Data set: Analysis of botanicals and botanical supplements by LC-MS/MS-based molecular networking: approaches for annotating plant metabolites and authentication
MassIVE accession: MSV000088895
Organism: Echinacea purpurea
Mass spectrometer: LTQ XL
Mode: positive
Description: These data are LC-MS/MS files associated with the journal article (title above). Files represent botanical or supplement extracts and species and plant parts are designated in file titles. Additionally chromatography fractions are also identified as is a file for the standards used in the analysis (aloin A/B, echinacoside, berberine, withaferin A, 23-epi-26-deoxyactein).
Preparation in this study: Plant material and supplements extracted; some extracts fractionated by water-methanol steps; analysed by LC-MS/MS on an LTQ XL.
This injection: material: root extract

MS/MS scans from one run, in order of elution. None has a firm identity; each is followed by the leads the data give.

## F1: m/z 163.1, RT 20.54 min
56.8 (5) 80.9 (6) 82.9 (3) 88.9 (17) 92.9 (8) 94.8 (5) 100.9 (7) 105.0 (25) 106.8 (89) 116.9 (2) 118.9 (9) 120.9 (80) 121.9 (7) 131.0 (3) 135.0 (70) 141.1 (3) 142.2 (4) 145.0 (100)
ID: Best ion formula, uncertain: C7H15O4+. The call may need more than this one scan.

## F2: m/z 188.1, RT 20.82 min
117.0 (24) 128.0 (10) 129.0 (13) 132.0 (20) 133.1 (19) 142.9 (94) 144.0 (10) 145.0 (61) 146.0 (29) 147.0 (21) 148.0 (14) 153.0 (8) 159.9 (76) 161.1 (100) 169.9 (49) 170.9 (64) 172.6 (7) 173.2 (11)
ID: Best ion formula, uncertain: C9H18NO3+. The call may need more than this one scan.

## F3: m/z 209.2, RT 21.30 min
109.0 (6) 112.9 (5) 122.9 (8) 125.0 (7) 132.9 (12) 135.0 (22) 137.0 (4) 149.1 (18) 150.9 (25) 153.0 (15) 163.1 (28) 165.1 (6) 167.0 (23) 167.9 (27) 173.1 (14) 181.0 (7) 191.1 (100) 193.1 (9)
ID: Best ion formula, uncertain: C12H21N2O+. The call may need more than this one scan.

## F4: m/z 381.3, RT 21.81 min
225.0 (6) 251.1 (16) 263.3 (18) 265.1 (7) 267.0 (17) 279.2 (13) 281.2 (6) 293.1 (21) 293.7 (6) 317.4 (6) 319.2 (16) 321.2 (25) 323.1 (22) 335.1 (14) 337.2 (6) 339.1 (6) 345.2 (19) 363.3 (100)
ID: Best ion formula, uncertain: C27H41O+. The call may need more than this one scan.

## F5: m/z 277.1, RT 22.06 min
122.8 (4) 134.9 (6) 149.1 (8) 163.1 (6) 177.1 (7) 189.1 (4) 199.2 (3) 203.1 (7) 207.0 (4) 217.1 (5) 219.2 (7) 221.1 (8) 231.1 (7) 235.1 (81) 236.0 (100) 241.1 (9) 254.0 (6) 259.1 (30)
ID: Best ion formula, uncertain: C10H17N2O7+. The call may need more than this one scan.

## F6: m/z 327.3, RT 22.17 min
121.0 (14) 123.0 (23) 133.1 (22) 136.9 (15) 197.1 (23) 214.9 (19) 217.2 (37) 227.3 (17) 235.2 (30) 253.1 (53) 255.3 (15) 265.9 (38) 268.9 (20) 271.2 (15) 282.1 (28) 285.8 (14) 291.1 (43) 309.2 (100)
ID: Best ion formula, uncertain: C20H43N2O+. The call may need more than this one scan.

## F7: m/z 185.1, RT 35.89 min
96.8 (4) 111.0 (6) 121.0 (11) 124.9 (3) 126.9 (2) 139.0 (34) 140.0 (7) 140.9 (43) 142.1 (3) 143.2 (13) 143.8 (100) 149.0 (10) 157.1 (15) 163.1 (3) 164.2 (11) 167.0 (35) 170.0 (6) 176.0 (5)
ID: Best ion formula, uncertain: C7H9N2O4+. The call may need more than this one scan.
